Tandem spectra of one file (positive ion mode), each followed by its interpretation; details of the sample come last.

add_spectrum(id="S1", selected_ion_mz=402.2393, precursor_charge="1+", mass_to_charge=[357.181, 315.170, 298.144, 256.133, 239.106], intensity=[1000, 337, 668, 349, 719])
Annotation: Tentative formulas, best first: C22H32N3O4+ 0.47. Precursor loses C2H7N to 357.181. Observed at 4.2 min.

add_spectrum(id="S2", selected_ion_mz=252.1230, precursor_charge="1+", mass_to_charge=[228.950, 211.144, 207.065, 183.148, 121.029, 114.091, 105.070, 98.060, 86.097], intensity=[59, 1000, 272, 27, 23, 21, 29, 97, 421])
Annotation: Precursor loses C2H7N to 207.065. Low-mass fragments fit 98.060 C5H8NO+, 86.097 C5H12N+. Observed at 4.5 min.

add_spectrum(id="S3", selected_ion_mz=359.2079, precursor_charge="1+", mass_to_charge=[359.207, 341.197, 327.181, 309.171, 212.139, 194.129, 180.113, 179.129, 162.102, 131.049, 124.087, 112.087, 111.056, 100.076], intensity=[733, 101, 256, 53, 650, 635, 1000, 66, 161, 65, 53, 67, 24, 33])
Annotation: Likely formula C19H26N4O3 ([M+H]+, ion C19H27N4O3+). Estimated probability 0.87. Observed at 4.1 min.
Annotated peaks: 359.207 C19H27N4O3+ precursor; 341.197 C19H25N4O2+; 327.181 C18H23N4O2+; 309.171 C18H21N4O+; 212.139 C10H18N3O2+; 194.129 C10H16N3O+; 180.113 C9H14N3O+; 179.129 C9H15N4+; 162.102 C9H12N3+; 131.049 C9H7O+; 124.087 C6H10N3+; 112.087 C5H10N3+

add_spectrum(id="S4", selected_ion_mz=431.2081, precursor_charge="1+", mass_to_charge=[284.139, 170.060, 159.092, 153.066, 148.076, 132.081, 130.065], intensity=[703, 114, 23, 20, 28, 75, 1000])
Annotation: Ion formula probably C25H27N4O3+. Estimated probability 0.88. Observed at 4.0 min.
Annotated peaks: 284.139 C16H18N3O2+; 170.060 C11H8NO+; 132.081 C9H10N+; 130.065 C9H8N+

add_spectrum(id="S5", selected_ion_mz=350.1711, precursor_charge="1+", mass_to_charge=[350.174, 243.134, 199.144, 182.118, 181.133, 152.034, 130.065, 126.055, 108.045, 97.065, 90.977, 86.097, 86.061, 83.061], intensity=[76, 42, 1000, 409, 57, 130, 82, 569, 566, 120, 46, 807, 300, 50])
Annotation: Tentative formulas, best first: C17H24N3O5+ 0.41. Low-mass fragments fit 130.065 C9H8N+, 97.065 C6H9O+, 86.097 C5H12N+, 86.061 C4H8NO+. Observed at 4.1 min.

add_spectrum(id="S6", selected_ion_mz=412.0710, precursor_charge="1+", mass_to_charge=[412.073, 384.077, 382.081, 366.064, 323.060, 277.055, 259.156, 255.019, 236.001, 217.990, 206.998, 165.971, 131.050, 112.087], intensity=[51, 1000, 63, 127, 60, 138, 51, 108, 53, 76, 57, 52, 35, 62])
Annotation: Precursor loses CO to 384.077, CH2O2 to 366.064. Observed at 4.0 min.

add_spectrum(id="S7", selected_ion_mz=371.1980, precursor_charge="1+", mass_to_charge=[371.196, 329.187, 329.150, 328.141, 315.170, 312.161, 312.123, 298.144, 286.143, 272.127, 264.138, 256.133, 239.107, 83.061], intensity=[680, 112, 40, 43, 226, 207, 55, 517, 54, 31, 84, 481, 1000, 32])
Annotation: Tentative formulas, best first: C21H27N2O4+ 0.21. Precursor loses C2H2O to 329.187. Observed at 4.5 min.

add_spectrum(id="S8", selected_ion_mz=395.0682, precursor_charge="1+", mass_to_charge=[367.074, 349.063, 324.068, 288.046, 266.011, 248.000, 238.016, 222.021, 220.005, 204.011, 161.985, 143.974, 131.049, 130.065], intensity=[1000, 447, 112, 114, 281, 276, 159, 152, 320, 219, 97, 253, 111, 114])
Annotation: Tentative formulas, best first: C20H15N2O5S+ 0.08. Precursor loses CO to 367.074, CH2O2 to 349.063. Low-mass fragments fit 130.065 C9H8N+. Observed at 4.0 min.

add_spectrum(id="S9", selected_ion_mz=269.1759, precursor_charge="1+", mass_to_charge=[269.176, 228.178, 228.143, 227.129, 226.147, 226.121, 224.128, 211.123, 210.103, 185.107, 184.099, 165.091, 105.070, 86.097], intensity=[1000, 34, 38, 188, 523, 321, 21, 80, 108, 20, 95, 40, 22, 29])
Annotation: Tentative formulas, best first: C16H21N4+ 0.70. Top candidate: [M+H]+ of C16H20N4. If C16H21N4+: assigned ions: 227.129 C13H15N4+, 211.123 C14H15N2+, 210.103 C13H12N3+, 105.070 C8H9+, 86.097 C5H12N+. Precursor loses C3H6 to 227.129, C3H9N to 210.103. Observed at 4.5 min.

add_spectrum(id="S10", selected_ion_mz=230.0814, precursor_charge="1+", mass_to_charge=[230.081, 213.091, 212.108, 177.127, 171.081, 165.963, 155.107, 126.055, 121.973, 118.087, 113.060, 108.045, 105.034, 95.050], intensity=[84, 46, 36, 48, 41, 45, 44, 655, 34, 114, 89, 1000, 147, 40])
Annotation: Likely formula C13H11NO3 ([M+H]+, ion C13H12NO3+). Estimated probability 0.88. Observed at 4.4 min.
Annotated peaks: 230.081 C13H12NO3+ precursor; 171.081 C12H11O+; 126.055 C6H8NO2+; 108.045 C6H6NO+; 105.034 C7H5O+

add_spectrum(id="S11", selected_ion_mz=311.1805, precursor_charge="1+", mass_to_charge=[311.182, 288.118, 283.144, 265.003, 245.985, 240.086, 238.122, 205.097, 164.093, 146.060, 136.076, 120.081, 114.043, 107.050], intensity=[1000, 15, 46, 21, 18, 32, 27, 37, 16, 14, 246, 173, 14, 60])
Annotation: Tentative formulas, best first: C12H27N2O7+ 0.62. Top candidate: [M+H]+ of C12H26N2O7. If C12H27N2O7+: fragment formulas: 146.060 C9H8NO+, 136.076 C8H10NO+, 120.081 C8H10N+, 107.050 C7H7O+. Observed at 4.0 min.

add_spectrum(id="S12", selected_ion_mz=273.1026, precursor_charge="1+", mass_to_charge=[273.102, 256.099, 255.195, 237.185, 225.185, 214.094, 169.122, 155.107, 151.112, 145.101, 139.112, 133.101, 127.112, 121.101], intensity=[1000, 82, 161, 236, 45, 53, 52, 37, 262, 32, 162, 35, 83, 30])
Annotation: Low-mass fragments fit 145.101 C11H13+, 133.101 C10H13+, 121.101 C9H13+. Observed at 4.5 min.

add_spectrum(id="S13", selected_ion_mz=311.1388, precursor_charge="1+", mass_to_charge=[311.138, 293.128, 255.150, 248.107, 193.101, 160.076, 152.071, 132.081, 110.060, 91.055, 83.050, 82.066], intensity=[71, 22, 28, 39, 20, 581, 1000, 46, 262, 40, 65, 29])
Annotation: Likely formula C18H18N2O3 ([M+H]+, ion C18H19N2O3+). Estimated probability 0.79. Observed at 4.5 min.
Annotated peaks: 311.138 C18H19N2O3+ precursor; 160.076 C10H10NO+; 152.071 C8H10NO2+; 132.081 C9H10N+; 110.060 C6H8NO+; 91.055 C7H7+; 83.050 C5H7O+

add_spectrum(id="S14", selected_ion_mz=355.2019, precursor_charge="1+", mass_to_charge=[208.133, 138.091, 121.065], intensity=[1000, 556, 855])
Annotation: Ion formula probably C21H27N2O3+. Estimated probability 0.86. Observed at 3.9 min.
Annotated peaks: 208.133 C12H18NO2+; 138.091 C8H12NO+; 121.065 C8H9O+

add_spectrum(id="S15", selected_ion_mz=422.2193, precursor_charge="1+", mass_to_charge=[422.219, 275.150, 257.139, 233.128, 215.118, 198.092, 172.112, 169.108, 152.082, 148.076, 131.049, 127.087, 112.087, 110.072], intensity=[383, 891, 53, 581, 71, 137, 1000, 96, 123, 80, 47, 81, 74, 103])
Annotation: Ion formula probably C23H28N5O3+. Estimated probability 0.63. Observed at 4.1 min.
Annotated peaks: 422.219 C23H28N5O3+ precursor; 275.150 C14H19N4O2+; 257.139 C14H17N4O+; 233.128 C13H17N2O2+; 215.118 C13H15N2O+; 198.092 C13H12NO+; 172.112 C12H14N+; 169.108 C7H13N4O+; 152.082 C7H10N3O+; 148.076 C9H10NO+; 131.049 C9H7O+; 127.087 C6H11N2O+; 112.087 C5H10N3+; 110.072 C5H8N3+

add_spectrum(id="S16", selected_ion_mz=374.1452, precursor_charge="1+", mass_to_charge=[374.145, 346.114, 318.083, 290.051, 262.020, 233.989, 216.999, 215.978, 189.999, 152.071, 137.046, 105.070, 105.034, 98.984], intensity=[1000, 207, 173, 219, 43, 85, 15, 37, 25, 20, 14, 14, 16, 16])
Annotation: Precursor loses C2H4 to 346.114, C4H8 to 318.083. Low-mass fragments fit 105.070 C8H9+. Observed at 4.3 min.

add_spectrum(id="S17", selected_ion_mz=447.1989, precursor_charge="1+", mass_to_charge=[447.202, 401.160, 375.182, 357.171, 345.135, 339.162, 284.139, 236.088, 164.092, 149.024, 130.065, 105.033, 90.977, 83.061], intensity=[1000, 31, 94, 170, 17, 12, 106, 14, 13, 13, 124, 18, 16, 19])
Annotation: Low-mass fragments fit 130.065 C9H8N+, 83.061 C4H7N2+. Observed at 4.1 min.

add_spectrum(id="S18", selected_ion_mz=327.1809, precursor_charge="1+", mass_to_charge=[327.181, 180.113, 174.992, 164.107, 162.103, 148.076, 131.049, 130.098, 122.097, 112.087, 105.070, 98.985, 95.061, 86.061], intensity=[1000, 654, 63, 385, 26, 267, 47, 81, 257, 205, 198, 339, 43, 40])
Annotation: Low-mass fragments fit 122.097 C8H12N+, 105.070 C8H9+, 95.061 C5H7N2+, 86.061 C4H8NO+. Observed at 4.1 min.

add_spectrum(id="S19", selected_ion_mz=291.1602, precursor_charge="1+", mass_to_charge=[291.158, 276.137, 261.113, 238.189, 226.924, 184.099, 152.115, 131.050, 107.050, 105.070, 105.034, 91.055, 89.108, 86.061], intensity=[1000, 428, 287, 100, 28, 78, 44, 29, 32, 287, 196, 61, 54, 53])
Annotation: Low-mass fragments fit 107.050 C7H7O+, 105.070 C8H9+, 91.055 C7H7+, 89.108 C4H13N2+, 86.061 C4H8NO+. Observed at 4.4 min.

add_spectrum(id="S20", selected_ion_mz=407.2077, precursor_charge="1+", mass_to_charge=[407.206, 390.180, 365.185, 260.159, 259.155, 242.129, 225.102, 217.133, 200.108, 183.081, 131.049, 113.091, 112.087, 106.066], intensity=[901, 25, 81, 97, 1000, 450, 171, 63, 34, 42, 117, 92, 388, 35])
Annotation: Likely formula C23H26N4O3 ([M+H]+, ion C23H27N4O3+). Estimated probability 0.85. Observed at 4.5 min.
Annotated peaks: 407.206 C23H27N4O3+ precursor; 365.185 C22H25N2O3+; 259.155 C14H19N4O+; 242.129 C14H16N3O+; 225.102 C14H13N2O+; 217.133 C13H17N2O+; 183.081 C13H11O+; 131.049 C9H7O+; 112.087 C5H10N3+

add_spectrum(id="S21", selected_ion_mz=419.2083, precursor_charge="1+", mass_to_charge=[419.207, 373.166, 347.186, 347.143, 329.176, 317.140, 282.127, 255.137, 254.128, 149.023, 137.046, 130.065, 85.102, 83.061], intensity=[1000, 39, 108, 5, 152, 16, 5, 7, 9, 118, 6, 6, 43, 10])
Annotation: Tentative formulas, best first: C24H27N4O3+ 0.38. Precursor loses C2H6O to 373.166. Low-mass fragments fit 85.102 C6H13+, 83.061 C4H7N2+. Observed at 4.3 min.

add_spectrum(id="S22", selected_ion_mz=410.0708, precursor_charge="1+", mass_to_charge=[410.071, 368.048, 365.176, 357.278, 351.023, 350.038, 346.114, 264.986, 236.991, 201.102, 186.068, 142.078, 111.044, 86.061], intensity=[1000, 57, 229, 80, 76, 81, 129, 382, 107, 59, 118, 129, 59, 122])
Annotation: Low-mass fragments fit 86.061 C4H8NO+. Observed at 4.4 min.

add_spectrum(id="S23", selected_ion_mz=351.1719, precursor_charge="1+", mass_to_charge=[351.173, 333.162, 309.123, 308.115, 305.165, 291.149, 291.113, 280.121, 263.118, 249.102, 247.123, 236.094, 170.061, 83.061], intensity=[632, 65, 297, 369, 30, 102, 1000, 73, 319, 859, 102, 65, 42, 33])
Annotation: Likely formula C21H22N2O3 ([M+H]+, ion C21H23N2O3+). Estimated probability 0.72. Observed at 4.4 min.
Possible structures for C21H22N2O3 [M+H]+ (probability): CC(C)Oc1cccc(-c2cc(CCC(=O)O)nn2-c2ccccc2)c1: 0.14; none of these: 0.86
Annotated peaks: 351.173 C21H23N2O3+ precursor; 333.162 C21H21N2O2+; 309.123 C18H17N2O3+; 308.115 C18H16N2O3+•; 291.149 C19H19N2O+; 291.113 C18H15N2O2+; 263.118 C17H15N2O+; 249.102 C16H13N2O+; 247.123 C17H15N2+; 170.061 C11H8NO+

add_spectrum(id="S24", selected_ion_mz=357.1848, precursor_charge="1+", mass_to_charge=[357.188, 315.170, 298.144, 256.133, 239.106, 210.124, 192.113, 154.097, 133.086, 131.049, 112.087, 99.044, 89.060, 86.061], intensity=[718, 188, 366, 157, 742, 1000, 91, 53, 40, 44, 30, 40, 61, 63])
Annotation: Low-mass fragments fit 89.060 C4H9O2+, 86.061 C4H8NO+. Observed at 3.9 min.

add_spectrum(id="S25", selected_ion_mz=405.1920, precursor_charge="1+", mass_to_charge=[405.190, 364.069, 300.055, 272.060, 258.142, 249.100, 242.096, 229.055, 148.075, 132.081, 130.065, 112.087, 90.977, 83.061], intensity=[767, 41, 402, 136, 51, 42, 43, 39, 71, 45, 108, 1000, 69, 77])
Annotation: Low-mass fragments fit 130.065 C9H8N+, 83.061 C4H7N2+. Observed at 4.2 min.

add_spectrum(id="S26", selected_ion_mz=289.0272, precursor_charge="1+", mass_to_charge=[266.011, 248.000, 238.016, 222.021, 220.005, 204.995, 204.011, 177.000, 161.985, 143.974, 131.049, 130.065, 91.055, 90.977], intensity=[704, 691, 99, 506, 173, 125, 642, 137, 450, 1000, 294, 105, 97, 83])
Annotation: Low-mass fragments fit 130.065 C9H8N+, 91.055 C7H7+. Observed at 4.0 min.

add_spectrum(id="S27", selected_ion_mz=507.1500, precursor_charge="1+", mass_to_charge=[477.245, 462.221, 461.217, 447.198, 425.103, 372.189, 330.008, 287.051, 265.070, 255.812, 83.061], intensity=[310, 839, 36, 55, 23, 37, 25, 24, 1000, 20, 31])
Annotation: Composition C24H20N8NaO4+; not identified further. Another ion of the same compound would help confirm this. Some main peaks are unassigned, so the spectrum may be mixed. Observed at 4.2 min.

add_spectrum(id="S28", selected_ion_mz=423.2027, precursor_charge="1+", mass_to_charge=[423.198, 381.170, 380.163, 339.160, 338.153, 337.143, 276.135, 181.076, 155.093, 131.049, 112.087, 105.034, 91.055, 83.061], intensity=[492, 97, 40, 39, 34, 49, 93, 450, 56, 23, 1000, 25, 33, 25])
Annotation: Tentative formulas, best first: C23H27N4O4+ 0.62. Top candidate: [M+H]+ of C23H26N4O4. If C23H27N4O4+: fragment formulas: 276.135 C14H18N3O3+, 181.076 C12H9N2+, 155.093 C6H11N4O+, 112.087 C5H10N3+. Observed at 4.5 min.

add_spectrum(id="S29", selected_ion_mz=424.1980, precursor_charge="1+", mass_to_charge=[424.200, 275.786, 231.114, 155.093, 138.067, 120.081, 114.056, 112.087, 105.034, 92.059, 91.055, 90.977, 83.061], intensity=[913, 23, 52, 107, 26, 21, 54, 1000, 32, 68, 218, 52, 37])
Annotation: Low-mass fragments fit 114.056 C5H8NO2+, 91.055 C7H7+. Observed at 4.2 min.

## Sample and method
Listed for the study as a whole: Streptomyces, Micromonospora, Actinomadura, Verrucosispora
Mass spectrometer: Q Exactive
Study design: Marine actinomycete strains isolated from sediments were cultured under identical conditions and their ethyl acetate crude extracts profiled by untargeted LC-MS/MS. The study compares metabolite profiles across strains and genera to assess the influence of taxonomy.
Sample metadata: strain: PTE-031; time: 7 days; extract: ethyl acetate; material: bacterial culture crude extract; medium: medium A1; method: Q Exactive, C18, positive mode
Project: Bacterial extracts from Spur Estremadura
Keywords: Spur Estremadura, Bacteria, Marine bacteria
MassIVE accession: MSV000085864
